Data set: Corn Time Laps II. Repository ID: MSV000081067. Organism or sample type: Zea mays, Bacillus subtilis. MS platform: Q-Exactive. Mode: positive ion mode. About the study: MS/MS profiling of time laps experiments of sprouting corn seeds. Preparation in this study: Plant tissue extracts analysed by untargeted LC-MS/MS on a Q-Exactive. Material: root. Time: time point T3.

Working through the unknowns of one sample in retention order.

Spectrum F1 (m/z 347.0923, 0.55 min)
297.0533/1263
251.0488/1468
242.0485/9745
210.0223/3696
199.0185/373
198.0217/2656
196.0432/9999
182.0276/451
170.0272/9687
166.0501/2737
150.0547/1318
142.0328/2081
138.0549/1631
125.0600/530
C13H19N2O7S+; most likely C13H18N2O7S as [M+H]+. No structure assigned. Confidence 0.86.
Peaks:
  125.0600 C7H9O2+
  138.0549 C7H8NO2+
  142.0328 C6H8NOS+
  150.0547 C8H8NO2+
  166.0501 C8H8NO3+
  170.0272 C7H8NO2S+
  182.0276 C8H8NO2S+
  196.0432 C9H10NO2S+
  198.0217 C8H8NO3S+
  210.0223 C9H8NO3S+
  242.0485 C10H12NO4S+
  251.0488 C11H11N2O3S+ (C2H8O4 lost)
  297.0533 C12H13N2O5S+ (CH6O2 lost)

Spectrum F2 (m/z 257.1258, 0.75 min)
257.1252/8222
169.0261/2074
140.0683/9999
[M+Na]+ of C13H18N2O2, probably Coumaroyl putrescin, NCCCCNC(=O)C=Cc1ccc(O)cc1. Likely class: Cinnamic acids and derivatives. This ion alone may not settle the call. Confidence 0.82.
Peaks:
  140.0683 C5H11NNaO2+
  169.0261 C9H6NaO2+ (C4H12N2 lost)
  257.1252 C13H18N2NaO2+ precursor

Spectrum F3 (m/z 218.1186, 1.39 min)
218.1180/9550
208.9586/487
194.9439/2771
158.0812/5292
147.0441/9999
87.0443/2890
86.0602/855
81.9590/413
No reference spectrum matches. No formula scored well. By mass alone: 87.0443 C4H7O2+, 86.0602 C4H8NO+.

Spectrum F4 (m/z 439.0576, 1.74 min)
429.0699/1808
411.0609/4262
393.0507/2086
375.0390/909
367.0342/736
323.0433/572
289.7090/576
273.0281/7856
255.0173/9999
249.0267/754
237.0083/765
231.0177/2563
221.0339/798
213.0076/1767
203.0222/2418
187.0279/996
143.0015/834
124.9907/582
Reads as metal adduct ion. Confidence 0.85.

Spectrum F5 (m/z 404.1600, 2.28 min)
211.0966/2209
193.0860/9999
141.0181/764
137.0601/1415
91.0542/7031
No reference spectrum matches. Ranked ion formulas (unconfirmed): C23H22N3O4+ 0.08. By mass alone: 137.0601 C8H9O2+, 91.0542 C7H7+.

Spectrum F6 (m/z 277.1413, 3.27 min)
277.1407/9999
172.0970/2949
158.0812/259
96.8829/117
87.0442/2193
Best ion formula, uncertain: C14H22NaO4+. This ion alone may not settle the call.

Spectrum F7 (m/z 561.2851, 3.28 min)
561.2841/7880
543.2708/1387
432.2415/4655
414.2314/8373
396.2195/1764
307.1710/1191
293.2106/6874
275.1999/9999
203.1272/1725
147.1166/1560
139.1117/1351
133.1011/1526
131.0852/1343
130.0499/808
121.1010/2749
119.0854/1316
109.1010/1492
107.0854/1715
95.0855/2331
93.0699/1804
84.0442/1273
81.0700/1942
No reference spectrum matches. No formula scored well. Neutral losses: C5H7NO3 to 432.2415. By mass alone: 147.1166 C11H15+, 139.1117 C9H15O+, 133.1011 C10H13+, 131.0852 C10H11+, 130.0499 C5H8NO3+, 121.1010 C9H13+, 119.0854 C9H11+, 109.1010 C8H13+, 107.0854 C8H11+, 95.0855 C7H11+, 93.0699 C7H9+, 84.0442 C4H6NO+, 81.0700 C6H9+.

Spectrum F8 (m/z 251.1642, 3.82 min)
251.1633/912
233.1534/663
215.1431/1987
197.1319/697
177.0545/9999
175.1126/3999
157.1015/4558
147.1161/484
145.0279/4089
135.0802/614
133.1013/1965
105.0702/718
Best ion formula, uncertain: C15H23O3+.
